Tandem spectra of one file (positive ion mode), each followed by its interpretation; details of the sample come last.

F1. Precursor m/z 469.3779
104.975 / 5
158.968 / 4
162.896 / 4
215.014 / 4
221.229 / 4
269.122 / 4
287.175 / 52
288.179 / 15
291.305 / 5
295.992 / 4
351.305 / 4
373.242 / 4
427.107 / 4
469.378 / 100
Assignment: Likely formula C26H55O3P ([M+Na]+, ion C26H55NaO3P+). Class: Organooxygen compounds. A better scan would help confirm this. Estimated probability 0.90. Retention time: 7.3 min.
Chance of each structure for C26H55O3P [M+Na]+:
ditridecyl hydrogen phosphite, CCCCCCCCCCCCCOP(O)OCCCCCCCCCCCCC 38%
bis(11-methyldodecyl) hydrogen phosphite, CC(C)CCCCCCCCCCOP(O)OCCCCCCCCCCC(C)C 15%
something else 47%

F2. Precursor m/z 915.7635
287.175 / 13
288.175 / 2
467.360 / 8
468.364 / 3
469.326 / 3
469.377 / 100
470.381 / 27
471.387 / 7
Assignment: Best ion formula, uncertain: C52H110NaO6P2+. Estimated probability 0.68. Retention time: 3.1 min.

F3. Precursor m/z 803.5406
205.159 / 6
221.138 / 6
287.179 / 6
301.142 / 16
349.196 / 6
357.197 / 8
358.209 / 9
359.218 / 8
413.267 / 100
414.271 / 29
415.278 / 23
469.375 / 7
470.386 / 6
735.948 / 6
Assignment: Peaks explained: 415.278 C24H40NaO4+, 205.159 C14H21O+. Best ion formula, uncertain: C48H76NaO8+. Class: Steroids and steroid derivatives. Estimated probability 0.84. Retention time: 3.0 min.

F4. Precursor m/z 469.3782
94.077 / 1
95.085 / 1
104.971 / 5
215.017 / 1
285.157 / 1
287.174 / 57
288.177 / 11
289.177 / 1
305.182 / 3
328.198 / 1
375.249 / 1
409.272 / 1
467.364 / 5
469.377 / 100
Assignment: Best ion formula, uncertain: C26H55NaO3P+. Estimated probability 0.57. Retention time: 3.1 min.
Chance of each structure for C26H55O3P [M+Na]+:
ditridecyl hydrogen phosphite, CCCCCCCCCCCCCOP(O)OCCCCCCCCCCCCC 38%
something else 62%

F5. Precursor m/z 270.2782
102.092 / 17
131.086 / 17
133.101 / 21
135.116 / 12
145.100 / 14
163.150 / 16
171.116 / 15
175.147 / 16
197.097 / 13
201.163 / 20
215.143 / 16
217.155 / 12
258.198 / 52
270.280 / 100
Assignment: Unknown. Retention time: 7.0 min.

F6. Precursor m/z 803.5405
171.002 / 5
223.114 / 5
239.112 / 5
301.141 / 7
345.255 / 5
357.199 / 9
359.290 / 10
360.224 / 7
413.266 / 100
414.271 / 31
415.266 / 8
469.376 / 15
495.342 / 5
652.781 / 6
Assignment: Best ion formula, uncertain: C48H76NaO8+. Estimated probability 0.82. Retention time: 7.0 min.

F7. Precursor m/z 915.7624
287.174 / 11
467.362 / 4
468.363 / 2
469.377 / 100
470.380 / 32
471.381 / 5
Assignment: Best ion formula, uncertain: C52H110NaO6P2+. Estimated probability 0.68. Retention time: 6.7 min.

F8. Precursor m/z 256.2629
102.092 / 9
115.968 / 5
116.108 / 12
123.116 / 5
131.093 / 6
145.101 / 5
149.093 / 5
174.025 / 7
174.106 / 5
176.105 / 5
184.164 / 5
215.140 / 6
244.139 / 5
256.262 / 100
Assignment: Best ion formula, uncertain: C16H34NO+. Retention time: 6.9 min.

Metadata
Instrument: maXis
Study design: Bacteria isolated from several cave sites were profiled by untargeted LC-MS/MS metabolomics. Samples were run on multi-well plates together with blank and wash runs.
Run type: blank
Data set: Cave Bacteria Metabolic Profiling
